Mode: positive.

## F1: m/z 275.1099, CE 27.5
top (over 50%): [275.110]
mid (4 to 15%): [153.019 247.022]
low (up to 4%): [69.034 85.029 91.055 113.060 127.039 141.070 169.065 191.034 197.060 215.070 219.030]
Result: By mass alone: 141.070 C11H9+, 113.060 C6H9O2+, 91.055 C7H7+. No formula scored well. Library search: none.

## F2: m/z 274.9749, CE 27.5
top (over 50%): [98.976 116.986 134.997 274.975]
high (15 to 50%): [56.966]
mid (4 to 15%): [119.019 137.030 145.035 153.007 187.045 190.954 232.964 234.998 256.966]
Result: Reads as inorganic or metal-containing ion.

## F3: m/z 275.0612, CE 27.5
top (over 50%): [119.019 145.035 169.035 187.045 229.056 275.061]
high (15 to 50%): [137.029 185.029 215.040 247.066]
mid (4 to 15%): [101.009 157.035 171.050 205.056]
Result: Precursor loses CO to 247.066, CH2O2 to 229.056, C2H4O2 to 215.040. No formula scored well. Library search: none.

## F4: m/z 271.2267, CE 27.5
top (over 50%): [69.071 [C5H9+] 81.071 [C6H9+] 95.086 [C7H11+] 165.070 183.081 211.076]
high (15 to 50%): [55.055 [C4H7+] 67.055 [C5H7+] 83.086 [C6H11+] 91.055 [C7H7+] 93.070 [C7H9+] 97.102 [C7H13+] 105.070 [C8H9+] 153.070]
Result: Tentative composition C16H31O3+. This spectrum alone may not be enough to confirm it.

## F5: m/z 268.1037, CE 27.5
top (over 50%): [136.062 [C5H6N5+]]
low (up to 4%): [119.035 137.045 268.103 [C10H14N5O4+ precursor]]
Result: Likely formula C10H13N5O4 ([M+H]+, ion C10H14N5O4+).
Ranked candidates for C10H13N5O4 [M+H]+: 2-(hydroxymethyl)-5-(2-imino-1H-purin-9-yl)oxolane-3,4-diol, N=c1nc2c(c[nH]1)ncn2C1OC(CO)C(O)C1O (0.21) | Adenosine, Nc1ncnc2c1ncn2C1OC(CO)C(O)C1O (0.06) | none of these (0.73)

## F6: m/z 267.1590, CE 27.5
top (over 50%): [81.034 [C5H5O+]]
high (15 to 50%): [57.034 [C3H5O+] 81.071 [C6H9+] 83.086 [C6H11+] 91.055 [C7H7+] 95.050 [C6H7O+] 105.070 [C8H9+] 193.122 [C12H17O2+] 267.159 [C15H23O4+ precursor]]
mid (4 to 15%): [67.055 [C5H7+] 79.055 [C6H7+] 119.086 [C9H11+] 157.101 [C12H13+] 175.112 [C12H15O+]]
Result: Likely formula C15H22O4 ([M+H]+, ion C15H23O4+).
Ranked candidates for C15H22O4 [M+H]+: O=C(CCCCCCCc1ccco1)OCC1CO1 (in silico) (0.14) | none of these (0.86)

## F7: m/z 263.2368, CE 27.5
top (over 50%): [67.055 [C5H7+] 81.070 [C6H9+] 95.086 [C7H11+] 263.237 [C18H31O+ precursor]]
high (15 to 50%): [69.071 [C5H9+] 79.055 [C6H7+] 83.086 [C6H11+] 91.055 [C7H7+] 93.070 [C7H9+] 109.101 [C8H13+] 121.101 [C9H13+] 123.117 [C9H15+] 133.101 [C10H13+] 245.226 [C18H29+]]
Result: The ion is C18H31O+. Class: Fatty Acyls.

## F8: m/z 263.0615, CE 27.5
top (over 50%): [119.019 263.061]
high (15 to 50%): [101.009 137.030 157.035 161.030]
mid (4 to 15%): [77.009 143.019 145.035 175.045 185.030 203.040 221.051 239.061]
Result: Precursor loses C2H2O to 221.051, C2H4O2 to 203.040, C6H10O5 to 101.009. No formula scored well. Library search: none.

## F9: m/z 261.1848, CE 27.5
top (over 50%): [91.055 [C7H7+] 117.070 [C9H9+] 131.086 [C10H11+] 145.101 [C11H13+] 261.185 [C17H25O2+ precursor]]
high (15 to 50%): [67.055 [C5H7+] 81.071 [C6H9+] 93.070 [C7H9+] 105.070 [C8H9+] 119.086 [C9H11+] 159.117 [C12H15+] 191.107 [C12H15O2+] 201.164 [C15H21+] 243.174 [C17H23O+]]
Result: A weak lead: FA 17:4;O, C17H26O3, [M+H-H2O]+.

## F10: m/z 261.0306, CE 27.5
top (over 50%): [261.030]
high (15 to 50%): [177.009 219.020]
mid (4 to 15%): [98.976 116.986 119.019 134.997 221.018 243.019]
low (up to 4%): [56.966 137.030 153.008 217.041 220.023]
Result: Precursor loses H2O to 243.019, C2H2O to 219.020, CO2 to 217.041. No formula scored well. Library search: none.

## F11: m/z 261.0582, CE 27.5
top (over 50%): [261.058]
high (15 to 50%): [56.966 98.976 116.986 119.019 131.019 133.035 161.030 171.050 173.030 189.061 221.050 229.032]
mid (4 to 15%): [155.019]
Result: Precursor loses CH4O to 229.032. No formula scored well. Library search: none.

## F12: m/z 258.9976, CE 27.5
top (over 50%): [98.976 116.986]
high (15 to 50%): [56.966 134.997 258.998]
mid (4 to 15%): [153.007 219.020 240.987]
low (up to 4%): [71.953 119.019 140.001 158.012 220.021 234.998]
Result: Reads as inorganic or metal-containing ion.

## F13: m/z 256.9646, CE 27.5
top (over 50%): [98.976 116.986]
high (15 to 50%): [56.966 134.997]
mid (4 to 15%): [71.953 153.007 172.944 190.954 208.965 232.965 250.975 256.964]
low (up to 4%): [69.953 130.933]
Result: Reads as inorganic or metal-containing ion.

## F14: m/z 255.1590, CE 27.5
top (over 50%): [57.034 [C3H5O+] 67.055 [C5H7+] 79.055 [C6H7+] 93.070 [C7H9+] 135.117 [C10H15+]]
high (15 to 50%): [55.055 [C4H7+] 69.071 [C5H9+] 81.071 [C6H9+] 83.050 [C5H7O+] 91.055 [C7H7+] 97.065 [C6H9O+] 97.102 [C7H13+] 107.086 [C8H11+] 255.158 [C14H23O4+ precursor]]
Result: Likely formula C14H22O4 ([M+H]+, ion C14H23O4+).

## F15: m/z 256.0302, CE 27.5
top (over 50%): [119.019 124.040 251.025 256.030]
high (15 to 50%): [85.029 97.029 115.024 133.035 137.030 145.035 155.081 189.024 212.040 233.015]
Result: Precursor loses CO2 to 212.040. No formula scored well. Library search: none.

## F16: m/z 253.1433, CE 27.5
top (over 50%): [98.985]
high (15 to 50%): [67.055 [C5H7+] 81.071 [C6H9+] 91.055 [C7H7+] 109.102 [C8H13+] 133.101 [C10H13+] 253.143 [C14H21O4+ precursor]]
mid (4 to 15%): [55.019 [C3H3O+] 79.055 [C6H7+] 93.070 [C7H9+] 105.070 [C8H9+] 107.086 [C8H11+] 116.995 151.112 [C10H15O+]]
Result: The ion is C14H21O4+.

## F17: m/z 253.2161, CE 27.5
top (over 50%): [67.055 [C5H7+] 69.071 [C5H9+] 81.071 [C6H9+] 95.086 [C7H11+] 98.985]
high (15 to 50%): [55.055 [C4H7+] 79.055 [C6H7+] 83.086 [C6H11+] 91.055 [C7H7+] 93.070 [C7H9+] 97.102 [C7H13+] 109.101 [C8H13+] 121.101 [C9H13+] 135.117 [C10H15+]]
Result: The ion is C16H29O2+.

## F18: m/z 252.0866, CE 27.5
top (over 50%): [120.081 [C8H10N+ phenylalanine immonium] 206.081 [C11H12NO3+]]
high (15 to 50%): [98.985 146.060 [C9H8NO+] 188.071 [C11H10NO2+]]
mid (4 to 15%): [103.055 [C8H7+] 118.065 [C8H8N+]]
low (up to 4%): [87.008 91.055 93.070 105.070 106.065 116.995 166.087]
Result: [M+H]+ of C12H13NO5, probably n-carboxyacetyl-d-phenylalanine, O=C(O)CC(=O)NC(Cc1ccccc1)C(=O)O. Class: Carboxylic acids and derivatives.
Ranked candidates for C12H13NO5 [M+H]+: n-carboxyacetyl-d-phenylalanine, O=C(O)CC(=O)NC(Cc1ccccc1)C(=O)O (0.74) | none of these (0.26)

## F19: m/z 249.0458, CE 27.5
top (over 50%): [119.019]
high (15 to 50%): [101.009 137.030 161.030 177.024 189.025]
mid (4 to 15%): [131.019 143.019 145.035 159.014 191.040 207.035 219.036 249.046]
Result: Precursor loses C2H2O to 207.035, C2H4O2 to 189.025. No formula scored well. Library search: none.

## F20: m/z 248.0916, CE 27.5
top (over 50%): [81.034 [C5H5O+] 109.029 [C6H5O2+] 248.092 [C13H14NO4+ precursor]]
high (15 to 50%): [67.055 [C5H7+] 95.050 [C6H7O+] 124.076 [C7H10NO+] 136.076 [C8H10NO+] 140.071 [C7H10NO2+]]
mid (4 to 15%): [53.040 [C4H5+] 65.039 [C5H5+] 112.076 [C6H10NO+] 164.071 [C9H10NO2+] 170.081 220.097 [C12H14NO3+]]
Result: Likely formula C13H13NO4 ([M+H]+, ion C13H14NO4+).

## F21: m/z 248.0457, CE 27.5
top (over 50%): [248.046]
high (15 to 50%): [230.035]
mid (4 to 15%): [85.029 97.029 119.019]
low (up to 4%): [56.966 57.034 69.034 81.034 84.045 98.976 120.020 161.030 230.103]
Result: Precursor loses H2O to 230.035. By mass alone: 85.029 C4H5O2+, 81.034 C5H5O+. No formula scored well. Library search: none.

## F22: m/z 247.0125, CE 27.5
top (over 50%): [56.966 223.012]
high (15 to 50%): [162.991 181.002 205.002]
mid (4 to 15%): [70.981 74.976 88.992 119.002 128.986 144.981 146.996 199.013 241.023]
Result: Probably not a sample metabolite as such: calcium adduct ion, CaC7H11O7+.

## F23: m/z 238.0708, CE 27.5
top (over 50%): [106.065 [C7H8N+]]
high (15 to 50%): [79.055 [C6H7+ (piece *c1ccccc1)] 135.044 [C8H7O2+ (piece *C(C(=O)O)c1ccccc1)] 192.065 [C10H10NO3+]]
mid (4 to 15%): [107.050 [C7H7O+] 132.045 [C8H6NO+]]
low (up to 4%): [87.008 95.050 107.069 152.070 153.018 174.054 192.102 220.060]
Result: [M+H]+ of C11H11NO5, probably 3-[[carboxy(phenyl)methyl]amino]-3-oxopropanoic acid, O=C(O)CC(=O)NC(C(=O)O)c1ccccc1. Class: Carboxylic acids and derivatives.
Ranked candidates for C11H11NO5 [M+H]+: 3-[[carboxy(phenyl)methyl]amino]-3-oxopropanoic acid, O=C(O)CC(=O)NC(C(=O)O)c1ccccc1 (0.72) | none of these (0.28)

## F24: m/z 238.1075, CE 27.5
top (over 50%): [135.068 [C8H9NO+•] 192.102 [C11H14NO2+]]
high (15 to 50%): [56.966 119.049 [C8H7O+] 123.044 [C7H7O2+] 147.063 165.055 [C9H9O3+] 174.091 [C11H12NO+]]
mid (4 to 15%): [95.050 [C6H7O+] 107.049 [C7H7O+] 134.996 146.060 [C9H8NO+] 147.045 [C9H7O2+] 238.108 [C12H16NO4+ precursor]]
Result: [M+H]+ of C12H15NO4; best candidate, uncertain: 3-(4-hydroxyphenyl)-2-(2-oxopropylamino)propanoic acid, CC(=O)CNC(Cc1ccc(O)cc1)C(=O)O. Class: Carboxylic acids and derivatives.
Ranked candidates for C12H15NO4 [M+H]+: 3-(4-hydroxyphenyl)-2-(2-oxopropylamino)propanoic acid, CC(=O)CNC(Cc1ccc(O)cc1)C(=O)O (0.60) | none of these (0.40)

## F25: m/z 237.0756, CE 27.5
top (over 50%): [237.075 [C12H13O5+ precursor]]
high (15 to 50%): [81.071 [C6H9+] 191.034 [C10H7O4+] 193.049 [C10H9O4+] 207.029 [C10H7O5+] 222.052 [C11H10O5+•]]
mid (4 to 15%): [67.055 [C5H7+] 69.071 [C5H9+] 93.070 [C7H9+] 95.086 107.086 [C8H11+] 121.101 [C9H13+] 163.039 [C9H7O3+] 176.047 [C10H8O3+•]]
Result: [M+H]+ of C12H12O5; best candidate, uncertain: 5,6,7-Trimethoxycoumarin, COc1cc2oc(=O)ccc2c(OC)c1OC.
Ranked candidates for C12H12O5 [M+H]+: 5,6,7-Trimethoxycoumarin, COc1cc2oc(=O)ccc2c(OC)c1OC (0.52) | 6,7,8-trimethoxychromen-2-one, COc1cc2ccc(=O)oc2c(OC)c1OC (0.06) | none of these (0.42)

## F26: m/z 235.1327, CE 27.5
top (over 50%): [57.071 [C4H9+] 91.055 [C7H7+] 179.107 [C11H15O2+]]
high (15 to 50%): [67.055 [C5H7+] 79.055 [C6H7+] 81.071 [C6H9+] 85.065 [C5H9O+] 93.070 [C7H9+] 95.050 [C6H7O+] 95.086 [C7H11+] 105.070 [C8H9+] 119.086 [C9H11+] 129.070 [C10H9+] 235.130]
Result: Likely formula C14H18O3 ([M+H]+, ion C14H19O3+).

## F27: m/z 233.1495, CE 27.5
top (over 50%): [74.061 [C3H8NO+]]
high (15 to 50%): [56.050 [C3H6N+] 86.097 [C5H12N+] 132.102 [C6H14NO2+]]
mid (4 to 15%): [58.066 [C3H8N+] 187.144 [C9H19N2O2+] 233.150 [C10H21N2O4+ precursor]]
low (up to 4%): [57.034 75.045 84.045 101.072 169.134 190.987 215.140]
Result: Likely formula C10H20N2O4 ([M+H]+, ion C10H21N2O4+). Class: Carboxylic acids and derivatives.
Ranked candidates for C10H20N2O4 [M+H]+: Threonylleucine, CC(C)CC(NC(=O)C(N)C(C)O)C(=O)O (0.30) | Thr-Ile, CCC(C)C(NC(=O)C(N)C(C)O)C(=O)O (0.10) | none of these (0.60)

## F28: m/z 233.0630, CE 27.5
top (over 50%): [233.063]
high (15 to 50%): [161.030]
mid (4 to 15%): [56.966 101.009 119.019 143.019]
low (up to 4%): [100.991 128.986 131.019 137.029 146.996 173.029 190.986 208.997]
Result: Tentative composition C7H14NaO7+. This spectrum alone may not be enough to confirm it.

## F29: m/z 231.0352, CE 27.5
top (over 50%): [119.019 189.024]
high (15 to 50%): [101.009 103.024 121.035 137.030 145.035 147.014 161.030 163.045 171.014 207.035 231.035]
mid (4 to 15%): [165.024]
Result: Precursor loses C2H2O to 189.024, C2H4O2 to 171.014, C3H2O3 to 145.035. No formula scored well. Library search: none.

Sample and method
Study organism: Triadica sebifera
Mass spectrometer: Q Exactive
Title: Reference metabolome of Triadica sebifera, several tissues, redundant spectra removed
